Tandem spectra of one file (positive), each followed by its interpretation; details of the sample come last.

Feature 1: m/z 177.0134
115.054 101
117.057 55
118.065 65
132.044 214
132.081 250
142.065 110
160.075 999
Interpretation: No annotation. Eluted at 147 s.

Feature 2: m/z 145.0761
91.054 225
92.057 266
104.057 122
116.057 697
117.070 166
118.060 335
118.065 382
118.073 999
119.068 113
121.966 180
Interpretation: Neutral losses: HCN to 118.065. Small ions: 118.065 C8H8N+, 117.070 C9H9+, 91.054 C7H7+. Possible markers: 91.054 (benzyl or tropylium). Eluted at 116 s.

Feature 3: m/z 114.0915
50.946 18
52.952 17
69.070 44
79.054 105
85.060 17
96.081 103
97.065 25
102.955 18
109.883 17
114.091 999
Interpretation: [M+H]+ of C6H11NO; best candidate, uncertain: Caprolactam, OC1=NCCCCC1. Eluted at 282 s.
Structure candidates for C6H11NO [M+H]+, most likely first: 69% Caprolactam, OC1=NCCCCC1; 31% something else
Peak formulas, by exact mass: m/z 69.070 C5H9+; m/z 79.054 C6H7+; m/z 96.081 C6H10N+; m/z 97.065 C6H9O+; m/z 114.091 C6H12NO+ (precursor)

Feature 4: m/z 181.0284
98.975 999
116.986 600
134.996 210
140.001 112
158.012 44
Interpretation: Reads as calcium adduct ion (CaC6H9N2O2+). Eluted at 251 s.

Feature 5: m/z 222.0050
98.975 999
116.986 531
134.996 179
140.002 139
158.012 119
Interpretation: Reads as calcium adduct ion (CaC6H9NO4Na+). Eluted at 299 s.

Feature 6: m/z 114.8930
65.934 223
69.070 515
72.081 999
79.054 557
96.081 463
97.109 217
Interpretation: Unassigned. Eluted at 327 s.

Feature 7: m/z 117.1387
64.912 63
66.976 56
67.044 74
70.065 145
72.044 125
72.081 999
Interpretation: Likely Tetramethylethylenediamine, CN(C)CCN(C)C (C6H16N2, [M+H]+). Eluted at 152 s.
Structure candidates for C6H16N2 [M+H]+, most likely first: 78% Tetramethylethylenediamine, CN(C)CCN(C)C; 4% N,N'-Diethylethylenediamine, CCNCCNCC; 18% something else
Peak formulas, by exact mass: m/z 72.081 C4H10N+

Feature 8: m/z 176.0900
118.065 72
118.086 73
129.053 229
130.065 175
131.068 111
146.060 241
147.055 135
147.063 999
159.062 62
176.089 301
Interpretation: The ion is C10H11N2O+. The selected precursor is its M+1 isotope peak. Eluted at 113 s.

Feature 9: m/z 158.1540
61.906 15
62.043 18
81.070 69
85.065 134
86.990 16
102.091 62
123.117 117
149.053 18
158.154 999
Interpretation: Ion C9H20NO+, likely [M+H]+ of C9H19NO; structure open. Eluted at 140 s.
Structure candidates for C9H19NO [M+H]+, most likely first: 46% 2,2,6,6-Tetramethyl-4-piperidinol, CC1(C)CC(O)CC(C)(C)N1; 10% 3-amino-3,5,5-trimethylcyclohexan-1-ol, CC1(C)CC(O)CC(C)(N)C1; 44% something else
Peak formulas, by exact mass: m/z 81.070 C6H9+; m/z 85.065 C5H9O+; m/z 102.091 C5H12NO+; m/z 123.117 C9H15+; m/z 158.154 C9H20NO+ (precursor)

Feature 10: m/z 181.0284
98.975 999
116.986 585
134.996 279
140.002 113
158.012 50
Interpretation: Reads as calcium adduct ion (CaC6H9N2O2+). Eluted at 272 s.

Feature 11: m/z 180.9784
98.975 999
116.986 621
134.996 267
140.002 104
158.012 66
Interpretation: Likely inorganic or metal-containing ion. Eluted at 276 s.

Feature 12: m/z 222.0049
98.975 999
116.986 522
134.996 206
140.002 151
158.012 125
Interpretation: Reads as calcium adduct ion (CaC6H9NO4Na+). Eluted at 270 s.

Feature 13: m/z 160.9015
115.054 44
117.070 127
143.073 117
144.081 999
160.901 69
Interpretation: Not annotated. Eluted at 174 s.

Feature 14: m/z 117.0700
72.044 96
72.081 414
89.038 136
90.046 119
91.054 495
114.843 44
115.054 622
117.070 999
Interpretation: The ion is C9H9+. Eluted at 113 s.

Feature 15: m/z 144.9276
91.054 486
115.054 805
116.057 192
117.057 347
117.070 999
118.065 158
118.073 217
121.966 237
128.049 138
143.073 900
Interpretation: No annotation. Eluted at 121 s.

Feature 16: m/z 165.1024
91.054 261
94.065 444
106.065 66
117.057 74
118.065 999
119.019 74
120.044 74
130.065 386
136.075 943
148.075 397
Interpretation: Likely Kynuramine, NCCC(=O)c1ccccc1N (C9H12N2O, [M+H]+). Eluted at 116 s.
Structure candidates for C9H12N2O [M+H]+, most likely first: 79% Kynuramine, NCCC(=O)c1ccccc1N; 21% something else
Peak formulas, by exact mass: m/z 91.054 C7H7+; m/z 94.065 C6H8N+ (piece *c1ccccc1N); m/z 106.065 C7H8N+; m/z 118.065 C8H8N+; m/z 120.044 C7H6NO+; m/z 130.065 C9H8N+; m/z 136.075 C8H10NO+; m/z 148.075 C9H10NO+

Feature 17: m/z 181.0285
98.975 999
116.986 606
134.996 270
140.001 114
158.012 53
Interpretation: Reads as calcium adduct ion (CaC6H9N2O2+). Eluted at 126 s.

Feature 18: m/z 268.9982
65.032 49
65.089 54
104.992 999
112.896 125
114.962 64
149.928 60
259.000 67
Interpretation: Reads as salt cluster ion (C6H9O6Na4+). This scan alone may not settle the call. Eluted at 291 s.

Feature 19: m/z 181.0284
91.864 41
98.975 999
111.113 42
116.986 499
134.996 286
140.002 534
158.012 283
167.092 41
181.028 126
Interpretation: Reads as calcium adduct ion (CaC6H9N2O2+). Eluted at 152 s.

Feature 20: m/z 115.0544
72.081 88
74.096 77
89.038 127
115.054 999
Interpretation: Ion formula probably C9H7+. Eluted at 113 s.

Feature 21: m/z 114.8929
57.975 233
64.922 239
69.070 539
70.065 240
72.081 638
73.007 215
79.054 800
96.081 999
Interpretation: Unknown. Eluted at 217 s.

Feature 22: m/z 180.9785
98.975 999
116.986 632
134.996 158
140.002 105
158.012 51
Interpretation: Likely inorganic or metal-containing ion. Eluted at 224 s.

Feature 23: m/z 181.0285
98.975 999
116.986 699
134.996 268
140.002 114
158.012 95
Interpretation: Reads as calcium adduct ion (CaC6H9N2O2+). Eluted at 199 s.

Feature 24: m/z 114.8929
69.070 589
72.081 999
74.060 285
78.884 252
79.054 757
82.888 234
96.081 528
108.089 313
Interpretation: Unknown. Eluted at 295 s.

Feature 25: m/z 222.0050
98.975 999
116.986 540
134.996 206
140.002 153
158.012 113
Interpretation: Reads as calcium adduct ion (CaC6H9NO4Na+). Eluted at 225 s.

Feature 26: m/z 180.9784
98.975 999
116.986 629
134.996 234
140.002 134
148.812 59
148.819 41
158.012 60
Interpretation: Likely inorganic or metal-containing ion. Eluted at 176 s.

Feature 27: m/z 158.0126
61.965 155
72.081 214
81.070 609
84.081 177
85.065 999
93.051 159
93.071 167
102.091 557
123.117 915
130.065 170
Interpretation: Unassigned. Eluted at 142 s.

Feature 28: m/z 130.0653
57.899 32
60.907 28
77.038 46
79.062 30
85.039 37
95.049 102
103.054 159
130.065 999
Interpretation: The ion is C9H8N+. Eluted at 114 s.

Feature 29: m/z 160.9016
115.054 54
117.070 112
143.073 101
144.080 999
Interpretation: Unassigned. Eluted at 121 s.

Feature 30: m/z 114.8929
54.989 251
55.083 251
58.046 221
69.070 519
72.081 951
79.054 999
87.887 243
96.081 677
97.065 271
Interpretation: Unknown. Eluted at 165 s.

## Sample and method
Acquired on: Thermo Fusion
This injection: run type: standard; material: metabolite standards; method: positive ion mode
Data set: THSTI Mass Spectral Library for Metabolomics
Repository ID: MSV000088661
